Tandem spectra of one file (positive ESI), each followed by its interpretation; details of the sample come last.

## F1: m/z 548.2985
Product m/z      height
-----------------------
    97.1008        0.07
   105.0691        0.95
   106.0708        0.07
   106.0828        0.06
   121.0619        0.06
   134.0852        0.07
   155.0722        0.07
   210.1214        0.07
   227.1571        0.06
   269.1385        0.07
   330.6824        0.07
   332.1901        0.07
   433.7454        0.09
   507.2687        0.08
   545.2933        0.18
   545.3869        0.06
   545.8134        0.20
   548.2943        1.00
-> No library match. No formula scored well. Low-mass fragments fit 105.0691 C8H9+, 97.1008 C7H13+. Retention 7.8 min.

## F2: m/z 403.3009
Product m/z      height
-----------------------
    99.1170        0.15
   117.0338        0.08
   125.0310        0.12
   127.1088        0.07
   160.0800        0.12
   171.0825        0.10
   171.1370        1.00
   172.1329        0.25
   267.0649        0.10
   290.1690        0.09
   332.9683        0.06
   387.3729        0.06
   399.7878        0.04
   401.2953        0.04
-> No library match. No formula scored well. Low-mass fragments fit 172.1329 C9H18NO2+, 99.1170 C7H15+. Retention 9.8 min.

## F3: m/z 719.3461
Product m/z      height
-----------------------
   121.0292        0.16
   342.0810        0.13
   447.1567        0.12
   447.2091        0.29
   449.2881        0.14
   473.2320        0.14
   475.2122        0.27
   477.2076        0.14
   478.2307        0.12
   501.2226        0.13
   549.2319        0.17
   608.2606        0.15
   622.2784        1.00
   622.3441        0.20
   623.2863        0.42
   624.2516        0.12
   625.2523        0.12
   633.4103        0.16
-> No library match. Tentative formulas, best first: C31H57N2NaO13P+ 0.20. Retention 9.1 min.

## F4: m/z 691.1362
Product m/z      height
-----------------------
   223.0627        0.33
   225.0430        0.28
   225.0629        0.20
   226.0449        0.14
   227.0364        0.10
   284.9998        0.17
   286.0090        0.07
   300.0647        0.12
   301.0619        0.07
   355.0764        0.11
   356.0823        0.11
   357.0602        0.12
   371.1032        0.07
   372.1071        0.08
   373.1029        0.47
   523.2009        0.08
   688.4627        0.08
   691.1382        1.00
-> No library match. No formula scored well. Retention 13.1 min.

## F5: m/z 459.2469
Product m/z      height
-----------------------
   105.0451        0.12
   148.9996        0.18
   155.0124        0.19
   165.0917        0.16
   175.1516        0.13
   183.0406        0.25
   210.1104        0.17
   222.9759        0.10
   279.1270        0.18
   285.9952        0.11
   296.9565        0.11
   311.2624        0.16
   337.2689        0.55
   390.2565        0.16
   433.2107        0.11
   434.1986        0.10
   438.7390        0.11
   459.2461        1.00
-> Ion formula C21H41NaO7P+; adduct and structure open. This ion alone may not settle the call. Retention 8.0 min.

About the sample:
Sample origin: Citrus sinensis
Mass spectrometer: maXis 4G
Study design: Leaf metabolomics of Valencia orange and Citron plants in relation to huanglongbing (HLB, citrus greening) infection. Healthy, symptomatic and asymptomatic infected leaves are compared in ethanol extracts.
Extract: ethanol
Material: leaf
Strain: Valencia orange
Project: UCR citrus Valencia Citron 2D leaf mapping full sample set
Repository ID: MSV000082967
